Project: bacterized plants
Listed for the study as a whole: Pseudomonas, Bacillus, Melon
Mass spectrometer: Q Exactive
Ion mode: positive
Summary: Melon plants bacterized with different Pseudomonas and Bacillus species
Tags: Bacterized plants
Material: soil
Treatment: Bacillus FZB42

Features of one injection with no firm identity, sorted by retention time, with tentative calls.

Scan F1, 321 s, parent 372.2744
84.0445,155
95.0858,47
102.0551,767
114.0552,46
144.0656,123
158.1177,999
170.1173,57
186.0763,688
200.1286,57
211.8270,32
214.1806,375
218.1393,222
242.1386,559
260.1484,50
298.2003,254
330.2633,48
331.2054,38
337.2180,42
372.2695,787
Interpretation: Candidate ion formulas, none certain: C20H38NO5+ (89% of fragment height). Low-mass fragments fit 144.0656 C6H10NO3+, 102.0551 C4H8NO2+, 84.0445 C4H6NO+.

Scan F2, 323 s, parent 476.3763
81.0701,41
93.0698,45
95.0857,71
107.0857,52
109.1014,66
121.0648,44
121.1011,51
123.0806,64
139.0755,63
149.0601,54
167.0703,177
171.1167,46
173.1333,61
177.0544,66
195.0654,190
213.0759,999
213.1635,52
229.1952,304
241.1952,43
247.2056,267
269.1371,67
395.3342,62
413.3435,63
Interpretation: Low-mass fragments fit 173.1333 C13H17+, 109.1014 C8H13+, 107.0857 C8H11+, 95.0857 C7H11+.

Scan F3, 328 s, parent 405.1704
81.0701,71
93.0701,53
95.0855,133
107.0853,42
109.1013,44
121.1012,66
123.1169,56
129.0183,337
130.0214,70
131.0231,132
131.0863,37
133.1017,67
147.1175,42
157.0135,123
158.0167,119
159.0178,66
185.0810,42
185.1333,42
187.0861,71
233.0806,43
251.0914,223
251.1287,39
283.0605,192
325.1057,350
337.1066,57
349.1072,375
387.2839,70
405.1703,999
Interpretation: [M+H]+ of C25H24O5; probably osajin, CC(C)=CCc1c2c(c3occ(-c4ccc(O)cc4)c(=O)c3c1O)C=CC(C)(C)O2 or a near isomer. A better scan would help confirm this.
Peak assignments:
  81.0701: C6H9+
  93.0701: C7H9+
  95.0855: C7H11+
  107.0853: C8H11+
  109.1013: C8H13+
  121.1012: C9H13+
  123.1169: C9H15+
  129.0183: C5H5O4+
  131.0863: C10H11+
  133.1017: C10H13+
  147.1175: C11H15+
  157.0135: C6H5O5+
  185.0810: C9H13O4+
  185.1333: C14H17+
  233.0806: C13H13O4+ (C12H12O lost)
  251.0914: C13H15O5+ (C12H10 lost)
  251.1287: C14H19O4+ (C11H6O lost)
  283.0605: C16H11O5+ (C9H14 lost)
  325.1057: C19H17O5+ (C6H8 lost)
  337.1066: C20H17O5+ (C5H8 lost)
  349.1072: C21H17O5+ (C4H8 lost)
  405.1703: precursor
Chance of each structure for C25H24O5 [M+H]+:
  osajin, CC(C)=CCc1c2c(c3occ(-c4ccc(O)cc4)c(=O)c3c1O)C=CC(C)(C)O2: 38%
  Warangalone, CC(C)=CCc1c2c(c(O)c3c(=O)c(-c4ccc(O)cc4)coc13)C=CC(C)(C)O2: 3%
  other: 59%
